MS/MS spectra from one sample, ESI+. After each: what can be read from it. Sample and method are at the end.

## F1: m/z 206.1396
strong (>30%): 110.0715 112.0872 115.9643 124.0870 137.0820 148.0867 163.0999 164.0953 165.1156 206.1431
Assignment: Low-mass fragments fit 124.0870 C6H10N3+, 112.0872 C5H10N3+, 110.0715 C5H8N3+. Commonly read as 110.0715 (histidine immonium), though other structures fit. Formula: undetermined. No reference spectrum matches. Eluted at 603 s.

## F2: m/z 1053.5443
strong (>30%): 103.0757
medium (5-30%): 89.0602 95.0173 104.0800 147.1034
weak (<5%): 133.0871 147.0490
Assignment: Low-mass fragments fit 103.0757 C5H11O2+, 89.0602 C4H9O2+. Formula: undetermined. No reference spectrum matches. Eluted at 601 s.

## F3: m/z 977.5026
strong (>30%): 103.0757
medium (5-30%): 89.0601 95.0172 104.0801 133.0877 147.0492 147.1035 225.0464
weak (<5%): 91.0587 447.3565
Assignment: Low-mass fragments fit 103.0757 C5H11O2+, 89.0601 C4H9O2+. Formula: undetermined. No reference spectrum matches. Eluted at 603 s.

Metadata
Organism listed for the study: Homo sapiens
MS platform: Q Exactive
Preparation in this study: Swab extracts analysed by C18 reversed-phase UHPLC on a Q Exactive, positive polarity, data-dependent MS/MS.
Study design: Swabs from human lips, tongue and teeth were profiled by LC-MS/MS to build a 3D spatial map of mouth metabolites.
Method: C18 RP-UHPLC, Q Exactive, positive mode
Data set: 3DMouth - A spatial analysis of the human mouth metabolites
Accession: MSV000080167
